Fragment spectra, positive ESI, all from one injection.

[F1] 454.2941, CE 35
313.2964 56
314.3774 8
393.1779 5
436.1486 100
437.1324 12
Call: Best ion formula, uncertain: C21H45NO7P+. Much of the strong signal is not assigned to this ion. Observed at 41.8 min.

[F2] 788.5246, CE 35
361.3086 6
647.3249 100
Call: Best ion formula, uncertain: C45H75NO8P+. A better scan would help confirm this. Much of the strong signal is not assigned to this ion. Observed at 44.3 min.

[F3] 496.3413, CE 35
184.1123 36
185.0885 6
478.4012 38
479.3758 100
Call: Best ion formula, uncertain: C24H51NO7P+. A better scan would help confirm this. Much of the strong signal is not assigned to this ion. Observed at 42.4 min.

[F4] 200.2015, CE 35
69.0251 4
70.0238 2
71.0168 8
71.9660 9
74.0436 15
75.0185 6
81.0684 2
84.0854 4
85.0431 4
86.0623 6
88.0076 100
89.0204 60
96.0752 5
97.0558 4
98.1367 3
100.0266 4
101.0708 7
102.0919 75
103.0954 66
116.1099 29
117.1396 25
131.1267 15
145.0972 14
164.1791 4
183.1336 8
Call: Best ion formula, uncertain: C12H26NO+. Much of the strong signal is not assigned to this ion. Observed at 44.5 min.

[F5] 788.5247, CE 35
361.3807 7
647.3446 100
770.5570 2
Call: Best ion formula, uncertain: C45H75NO8P+. A better scan would help confirm this. Much of the strong signal is not assigned to this ion. Observed at 44.4 min.

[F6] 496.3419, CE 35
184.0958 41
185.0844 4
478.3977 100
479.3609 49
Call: Best ion formula, uncertain: C24H51NO7P+. A better scan would help confirm this. Much of the strong signal is not assigned to this ion. Observed at 42.3 min.

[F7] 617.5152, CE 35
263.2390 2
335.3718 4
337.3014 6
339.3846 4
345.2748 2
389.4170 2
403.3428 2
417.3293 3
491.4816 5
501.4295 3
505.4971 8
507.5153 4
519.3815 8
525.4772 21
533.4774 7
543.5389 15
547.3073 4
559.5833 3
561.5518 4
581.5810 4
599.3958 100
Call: Best ion formula, uncertain: C39H69O5+. Much of the strong signal is not assigned to this ion. Observed at 40.9 min.

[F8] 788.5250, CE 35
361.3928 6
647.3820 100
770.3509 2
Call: Best ion formula, uncertain: C45H75NO8P+. A better scan would help confirm this. Much of the strong signal is not assigned to this ion. Observed at 44.2 min.

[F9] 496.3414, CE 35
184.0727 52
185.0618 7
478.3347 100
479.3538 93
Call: Best ion formula, uncertain: C24H51NO7P+. Observed at 42.3 min.

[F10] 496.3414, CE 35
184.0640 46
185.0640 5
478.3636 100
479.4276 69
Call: Best ion formula, uncertain: C24H51NO7P+. A better scan would help confirm this. Much of the strong signal is not assigned to this ion. Observed at 42.4 min.

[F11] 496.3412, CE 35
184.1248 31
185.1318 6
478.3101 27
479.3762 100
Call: Best ion formula, uncertain: C24H51NO7P+. A better scan would help confirm this. Much of the strong signal is not assigned to this ion. Observed at 42.3 min.

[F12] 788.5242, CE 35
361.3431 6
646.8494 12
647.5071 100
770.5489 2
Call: Best ion formula, uncertain: C45H75NO8P+. Observed at 44.4 min.
Annotated peaks: m/z 647.5071 C43H67O4+; m/z 361.3431 C25H45O+

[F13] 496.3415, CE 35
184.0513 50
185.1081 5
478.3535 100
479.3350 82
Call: Best ion formula, uncertain: C24H51NO7P+. A better scan would help confirm this. Observed at 42.4 min.

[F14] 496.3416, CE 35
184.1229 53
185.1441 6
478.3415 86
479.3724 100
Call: Best ion formula, uncertain: C24H51NO7P+. A better scan would help confirm this. Much of the strong signal is not assigned to this ion. Observed at 42.4 min.

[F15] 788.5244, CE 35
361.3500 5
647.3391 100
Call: Best ion formula, uncertain: C45H75NO8P+. A better scan would help confirm this. Much of the strong signal is not assigned to this ion. Observed at 44.4 min.

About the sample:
Listed for the study as a whole: Physcomitrium patens, blank sample
Acquired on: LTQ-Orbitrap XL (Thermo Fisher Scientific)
Sample: organism: Physcomitrium patens; tissue: gametophore; strain: Gransden; treatment: 34S treatment
Study: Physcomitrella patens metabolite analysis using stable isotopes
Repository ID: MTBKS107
